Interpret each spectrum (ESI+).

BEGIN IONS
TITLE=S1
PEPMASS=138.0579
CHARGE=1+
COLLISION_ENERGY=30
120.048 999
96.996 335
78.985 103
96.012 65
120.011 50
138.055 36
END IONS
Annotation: Mass differences fit H2O to 120.048, C3H9N to 78.985. Elutes at 19.0 min.

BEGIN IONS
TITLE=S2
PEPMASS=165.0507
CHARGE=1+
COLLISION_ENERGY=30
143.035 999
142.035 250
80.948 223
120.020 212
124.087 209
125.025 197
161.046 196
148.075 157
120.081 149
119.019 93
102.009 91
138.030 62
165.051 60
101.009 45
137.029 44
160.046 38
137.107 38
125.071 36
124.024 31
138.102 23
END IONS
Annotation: Likely magnesium adduct ion: MgC6H9N2O2+. This scan alone may not settle the call. (p = 0.92). Elutes at 18.9 min.

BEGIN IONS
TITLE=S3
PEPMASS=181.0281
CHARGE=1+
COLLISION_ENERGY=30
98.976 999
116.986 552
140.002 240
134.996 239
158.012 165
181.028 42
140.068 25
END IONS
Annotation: Likely calcium adduct ion: CaC6H9N2O2+. (p = 0.89). Elutes at 18.9 min.

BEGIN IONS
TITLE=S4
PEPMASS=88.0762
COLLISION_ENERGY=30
88.076 999 C4H10NO+ precursor
70.066 495 C4H8N+
59.050 79 C3H7O+
71.050 74 C4H7O+
53.039 20 C4H5+
72.999 16
END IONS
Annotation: C4H10NO+; most likely C4H9NO as [M+H]+. No structure assigned. (p = 0.87). Elutes at 18.9 min.
Possible structures for C4H9NO [M+H]+ (probability): 3-aminobut-3-en-2-ol, C=C(N)C(C)O 0.12; 1-aminobut-3-en-1-ol, C=CCC(N)O 0.04; 2-methylazetidin-2-ol, CC1(O)CCN1 0.04; something else 0.80

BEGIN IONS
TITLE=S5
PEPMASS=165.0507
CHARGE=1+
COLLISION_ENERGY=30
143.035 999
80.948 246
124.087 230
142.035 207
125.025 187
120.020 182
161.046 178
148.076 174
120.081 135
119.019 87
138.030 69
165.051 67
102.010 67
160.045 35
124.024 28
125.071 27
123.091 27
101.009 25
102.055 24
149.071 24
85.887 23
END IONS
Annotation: Likely magnesium adduct ion: MgC6H9N2O2+. This scan alone may not settle the call. (p = 0.92). Elutes at 18.9 min.

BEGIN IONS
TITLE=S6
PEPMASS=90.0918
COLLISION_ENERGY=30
72.081 999 C4H10N+
90.092 524 C4H12NO+ precursor
70.066 62
END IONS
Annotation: C4H12NO+; most likely C4H11NO as [M+H]+. No structure assigned. (p = 0.82). Elutes at 18.9 min.
Possible structures for C4H11NO [M+H]+ (probability): Dimethylethanolamine, CN(C)CCO 0.48; 2-(ethylamino)ethanol, CCNCCO 0.04; something else 0.48

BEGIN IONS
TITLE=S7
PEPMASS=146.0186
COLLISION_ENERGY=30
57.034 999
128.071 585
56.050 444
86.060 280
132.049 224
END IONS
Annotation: Unassigned. Elutes at 18.9 min.

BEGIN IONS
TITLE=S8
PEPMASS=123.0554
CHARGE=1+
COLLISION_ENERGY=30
123.055 999 C6H7N2O+ precursor
80.050 135 C5H6N+
96.045 43 C5H6NO+
106.029 15 C6H4NO+
78.034 7 C5H4N+
END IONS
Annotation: Tentatively Nicotinamide, NC(=O)c1cccnc1 (C6H6N2O, [M+H]+). (p = 0.65). Elutes at 18.9 min.
Possible structures for C6H6N2O [M+H]+ (probability): Nicotinamide, NC(=O)c1cccnc1 0.65; something else 0.35

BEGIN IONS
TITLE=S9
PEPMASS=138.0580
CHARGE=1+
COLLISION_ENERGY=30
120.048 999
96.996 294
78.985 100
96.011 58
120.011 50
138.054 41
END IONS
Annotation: Mass differences fit H2O to 120.048, C3H9N to 78.985. Candidate ion formulas, none certain: C4H12NO2S+ 0.84. Top candidate: [M+H]+ of C4H11NO2S. Under C4H12NO2S+: fragments: 120.048 C4H10NOS+, 96.011 CH6NO2S+, 78.985 CH3O2S+. Elutes at 18.9 min.

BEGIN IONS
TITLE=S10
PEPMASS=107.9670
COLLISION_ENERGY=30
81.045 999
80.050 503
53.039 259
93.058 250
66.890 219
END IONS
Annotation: Unknown. Elutes at 19.0 min.

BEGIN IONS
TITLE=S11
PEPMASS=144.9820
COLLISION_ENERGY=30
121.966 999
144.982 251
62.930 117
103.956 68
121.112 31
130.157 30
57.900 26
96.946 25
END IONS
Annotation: Likely inorganic or metal-containing ion. (p = 0.80). Elutes at 18.9 min.

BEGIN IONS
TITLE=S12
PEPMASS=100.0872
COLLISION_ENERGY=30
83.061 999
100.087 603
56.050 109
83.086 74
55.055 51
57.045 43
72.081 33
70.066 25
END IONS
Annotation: Mass differences fit NH3 to 83.061. By mass alone: 83.086 C6H11+, 83.061 C4H7N2+. Elutes at 18.9 min.

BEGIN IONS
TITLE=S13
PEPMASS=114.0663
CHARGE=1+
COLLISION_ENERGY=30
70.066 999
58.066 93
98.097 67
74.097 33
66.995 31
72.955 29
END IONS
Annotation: C4H8N3O+; most likely C4H7N3O as [M+H]+. No structure assigned. Elutes at 18.9 min.

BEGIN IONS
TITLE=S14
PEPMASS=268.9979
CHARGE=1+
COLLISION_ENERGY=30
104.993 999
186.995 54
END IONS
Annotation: Likely salt cluster ion: C6H9O6Na4+. (p = 0.97). Elutes at 18.9 min.

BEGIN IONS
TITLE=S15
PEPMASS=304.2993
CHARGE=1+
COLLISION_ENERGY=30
304.300 999 C21H38N+ precursor
212.237 270 C14H30N+
91.055 225 C7H7+
58.066 52 C3H8N+
139.914 6
END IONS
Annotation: [M]+ of C21H38N; a weak lead is Benzododecinium, CCCCCCCCCCCC[N+](C)(C)Cc1ccccc1 or something close to it. Likely class: Benzene and substituted derivatives. (p = 0.53). Elutes at 18.9 min.
Possible structures for C21H38N [M]+ (probability): Benzododecinium, CCCCCCCCCCCC[N+](C)(C)Cc1ccccc1 0.53; something else 0.47

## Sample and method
Organism: Mus musculus
Mass spectrometer: Thermo Q Exactive HF-X Orbitrap
Run details: extract: acetonitrile/methanol/water 4/4/2; material: Liver; method: HILIC positive mode; treatment: fasting 18 h; genotype: hepatic Pptc7 knockout
Dataset: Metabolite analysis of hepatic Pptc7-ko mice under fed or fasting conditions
